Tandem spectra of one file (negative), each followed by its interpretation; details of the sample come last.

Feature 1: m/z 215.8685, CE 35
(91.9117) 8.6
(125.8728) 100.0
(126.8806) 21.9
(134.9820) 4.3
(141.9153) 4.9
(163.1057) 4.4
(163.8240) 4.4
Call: Reads as inorganic or metal-containing ion. It comes off at 3.4 min.

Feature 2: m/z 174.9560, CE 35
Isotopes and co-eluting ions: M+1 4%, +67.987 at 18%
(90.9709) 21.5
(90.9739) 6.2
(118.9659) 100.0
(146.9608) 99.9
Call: Likely calcium adduct ion: CaC3H3O6-. It comes off at 3.4 min.

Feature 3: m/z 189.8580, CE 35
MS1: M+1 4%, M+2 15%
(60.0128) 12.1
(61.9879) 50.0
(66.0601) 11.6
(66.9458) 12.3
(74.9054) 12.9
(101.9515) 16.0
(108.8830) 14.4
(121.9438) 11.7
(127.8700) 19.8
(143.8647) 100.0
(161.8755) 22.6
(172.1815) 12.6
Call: Reads as inorganic or metal-containing ion. It comes off at 3.5 min.

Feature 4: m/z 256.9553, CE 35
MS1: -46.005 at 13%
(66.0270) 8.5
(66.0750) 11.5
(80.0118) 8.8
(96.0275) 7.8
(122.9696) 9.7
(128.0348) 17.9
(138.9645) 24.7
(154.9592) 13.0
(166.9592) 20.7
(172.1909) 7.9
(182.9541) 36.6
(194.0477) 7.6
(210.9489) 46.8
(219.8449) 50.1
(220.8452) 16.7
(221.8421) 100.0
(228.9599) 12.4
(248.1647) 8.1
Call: Reads as inorganic or metal-containing ion. It comes off at 3.5 min.

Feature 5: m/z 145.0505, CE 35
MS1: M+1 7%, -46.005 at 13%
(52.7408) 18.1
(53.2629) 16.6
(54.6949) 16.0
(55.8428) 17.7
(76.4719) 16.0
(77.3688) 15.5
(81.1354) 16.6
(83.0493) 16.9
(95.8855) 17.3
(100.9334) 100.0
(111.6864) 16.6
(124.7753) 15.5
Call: Ion formula probably C6H9O4-. Some main peaks are unassigned, so the spectrum may be mixed. It comes off at 3.5 min.

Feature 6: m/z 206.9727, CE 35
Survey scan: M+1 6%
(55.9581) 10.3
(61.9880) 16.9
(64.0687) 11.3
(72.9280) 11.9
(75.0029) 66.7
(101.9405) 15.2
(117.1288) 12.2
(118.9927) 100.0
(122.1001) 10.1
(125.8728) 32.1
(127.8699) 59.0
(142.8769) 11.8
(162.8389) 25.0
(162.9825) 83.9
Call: Reads as inorganic or metal-containing ion. It comes off at 3.5 min.

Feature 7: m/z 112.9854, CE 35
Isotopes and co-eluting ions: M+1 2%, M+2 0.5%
(68.9955) 100.0 "CF3-"
(84.9904) 5.3 "CF3O-"
Call: [M-H]- of C2HF3O2; best candidate, uncertain: Trifluoroacetic acid, O=C(O)C(F)(F)F. It comes off at 3.5 min.
Structure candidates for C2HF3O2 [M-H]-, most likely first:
Trifluoroacetic acid, O=C(O)C(F)(F)F: 0.51
none of these: 0.49

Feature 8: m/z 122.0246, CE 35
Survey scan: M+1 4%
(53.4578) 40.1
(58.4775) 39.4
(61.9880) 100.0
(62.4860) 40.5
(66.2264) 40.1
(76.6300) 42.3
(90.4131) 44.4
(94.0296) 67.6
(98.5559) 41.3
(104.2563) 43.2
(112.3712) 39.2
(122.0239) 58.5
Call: Ion formula probably C6H4NO2-. Some main peaks are unassigned, so the spectrum may be mixed. It comes off at 3.5 min.

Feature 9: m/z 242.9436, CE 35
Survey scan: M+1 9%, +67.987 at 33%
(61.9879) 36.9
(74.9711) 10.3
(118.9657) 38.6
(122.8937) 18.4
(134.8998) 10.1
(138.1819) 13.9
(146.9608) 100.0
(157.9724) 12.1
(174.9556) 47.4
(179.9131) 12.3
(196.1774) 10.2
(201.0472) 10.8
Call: Reads as inorganic or metal-containing ion. It comes off at 3.6 min.

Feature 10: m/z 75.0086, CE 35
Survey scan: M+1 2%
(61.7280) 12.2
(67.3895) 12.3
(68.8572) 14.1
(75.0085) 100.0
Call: Composition C2H3O3-; not identified further. A better scan would help confirm this. It comes off at 3.6 min.

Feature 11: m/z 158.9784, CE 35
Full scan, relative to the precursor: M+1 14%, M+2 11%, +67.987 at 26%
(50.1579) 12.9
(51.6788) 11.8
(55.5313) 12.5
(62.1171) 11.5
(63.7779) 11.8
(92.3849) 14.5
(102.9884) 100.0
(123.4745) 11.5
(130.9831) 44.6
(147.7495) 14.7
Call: Likely magnesium adduct ion: MgC3H3O6-. A better scan would help confirm this. It comes off at 3.6 min.

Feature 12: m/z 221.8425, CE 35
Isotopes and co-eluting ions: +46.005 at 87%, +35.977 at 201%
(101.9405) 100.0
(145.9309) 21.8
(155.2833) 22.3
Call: Reads as inorganic or metal-containing ion. A better scan would help confirm this. It comes off at 3.6 min.

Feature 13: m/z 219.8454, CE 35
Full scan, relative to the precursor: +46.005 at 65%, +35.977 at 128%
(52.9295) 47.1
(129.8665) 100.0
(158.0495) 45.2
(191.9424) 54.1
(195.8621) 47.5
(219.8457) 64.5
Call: Reads as inorganic or metal-containing ion. It comes off at 3.6 min.

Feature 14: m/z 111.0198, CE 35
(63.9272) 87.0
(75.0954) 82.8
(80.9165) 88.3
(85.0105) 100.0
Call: Ion formula probably C4H3N2O2-. Possibly formed in the source. Some main peaks are unassigned, so the spectrum may be mixed. It comes off at 3.6 min.

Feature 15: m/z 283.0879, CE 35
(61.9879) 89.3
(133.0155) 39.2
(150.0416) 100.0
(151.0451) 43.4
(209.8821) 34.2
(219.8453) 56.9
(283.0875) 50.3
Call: Composition C10H12N5O5-; not identified further. The selected precursor is its M+1 isotope peak. It comes off at 3.6 min.

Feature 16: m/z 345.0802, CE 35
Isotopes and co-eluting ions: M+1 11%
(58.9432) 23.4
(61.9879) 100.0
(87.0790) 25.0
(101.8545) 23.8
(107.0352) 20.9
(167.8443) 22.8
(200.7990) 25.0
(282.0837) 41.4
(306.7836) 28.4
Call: Not annotated. It comes off at 3.6 min.

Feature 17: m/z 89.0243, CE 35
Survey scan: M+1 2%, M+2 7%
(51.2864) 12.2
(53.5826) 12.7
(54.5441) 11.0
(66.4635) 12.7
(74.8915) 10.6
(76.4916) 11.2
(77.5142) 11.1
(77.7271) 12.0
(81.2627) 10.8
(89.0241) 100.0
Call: Ion formula probably C3H5O3-. Possibly formed in the source. Some main peaks are unassigned, so the spectrum may be mixed. It comes off at 3.6 min.

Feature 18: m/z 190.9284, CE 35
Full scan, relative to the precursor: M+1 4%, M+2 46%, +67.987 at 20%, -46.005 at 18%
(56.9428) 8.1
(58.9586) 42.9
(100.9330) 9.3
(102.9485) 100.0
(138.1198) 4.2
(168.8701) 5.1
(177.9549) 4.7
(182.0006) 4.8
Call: Reads as inorganic or metal-containing ion. It comes off at 3.6 min.

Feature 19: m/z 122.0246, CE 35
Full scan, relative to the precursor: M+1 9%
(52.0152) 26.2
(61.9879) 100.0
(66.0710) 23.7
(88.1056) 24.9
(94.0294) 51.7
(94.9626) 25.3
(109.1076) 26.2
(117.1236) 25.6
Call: Ion formula probably C6H4NO2-. A better scan would help confirm this. Some main peaks are unassigned, so the spectrum may be mixed. It comes off at 3.6 min.

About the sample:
Sample origin: Vibrio cholerae
Instrument: Thermo Fusion Orbitrap
Sample: material: bacterial cells; method: rp neg; strain: N16961 background; sample source: Bacterial origin; factor: mutanat
Study: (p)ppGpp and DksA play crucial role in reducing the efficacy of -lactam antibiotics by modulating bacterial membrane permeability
